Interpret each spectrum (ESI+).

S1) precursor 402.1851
{"mz_values": [60.045, 70.065, 84.045, 96.044, 97.029, 98.060, 120.081, 126.055, 127.058, 138.055, 144.066, 166.086, 168.066, 186.076, 187.080, 199.108, 204.087, 205.091], "intensity_values": [173, 63, 183, 98, 62, 108, 115, 999, 64, 575, 570, 110, 169, 695, 58, 157, 799, 55], "ann": ["C2H6NO+", "C4H8N+", "C4H6NO+", "C5H6NO+", "C5H5O2+", "C5H8NO+", "C8H10N+", "C6H8NO2+", "", "C7H8NO2+", "C6H10NO3+", "C9H12NO2+", "C8H10NO3+", "C8H12NO4+", "", "C9H15N2O3+", "C8H14NO5+", ""]}
What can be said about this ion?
C17H28N3O8+; most likely C17H27N3O8 as [M+H]+. No structure assigned. Class: Organooxygen compounds. Confidence 0.82. Elutes at 34 s.

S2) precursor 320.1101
{"mz_values": [85.028, 113.021, 116.071, 157.050, 171.050, 172.058, 188.068, 199.008, 222.090, 229.019, 230.079, 231.082, 240.100, 258.111, 260.089, 284.088, 302.099, 320.110], "intensity_values": [34, 80, 51, 40, 121, 36, 154, 53, 27, 226, 278, 38, 39, 28, 41, 32, 107, 999], "ann": ["C4H5O2+", "C3H6NaO3+", "C5H10NO2+", "C7H9O4+", "", "C5H11NNaO4+", "C9H11NNaO2+", "", "", "", "C11H13NNaO3+", "", "C13H15NNaO2+", "C13H17NNaO3+", "C12H15NNaO4+", "", "C14H17NNaO5+", "C14H19NNaO6+ precursor"]}
Annotation?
Tentatively O=C(O)C(Cc1ccccc1)NCC(=O)C(O)C(O)CO (C14H19NO6, [M+Na]+). Class: Carboxylic acids and derivatives. Confidence 0.64. Elutes at 35 s.
Ranked candidates for C14H19NO6 [M+Na]+: O=C(O)C(Cc1ccccc1)NCC(=O)C(O)C(O)CO: 64%; O=C(O)C(Cc1ccccc1)NC1OC(CO)C(O)C1O: 3%; O=C(O)C(Cc1ccccc1)NCC1(O)OCC(O)C1O: 3%; none of these: 30%

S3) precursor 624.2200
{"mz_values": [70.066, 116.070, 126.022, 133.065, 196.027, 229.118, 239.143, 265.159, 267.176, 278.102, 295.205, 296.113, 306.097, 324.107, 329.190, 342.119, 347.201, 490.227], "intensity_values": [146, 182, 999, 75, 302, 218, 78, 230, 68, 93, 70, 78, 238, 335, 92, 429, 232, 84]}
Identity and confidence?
Small ions: 116.070 C5H10NO2+, 70.066 C4H8N+. Elutes at 38 s.

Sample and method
Source: Homo sapiens
Instrument: Q Exactive
Time: day 5
Extract: ethanol-water (9:1)
Method: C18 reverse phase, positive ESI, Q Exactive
Material: feces
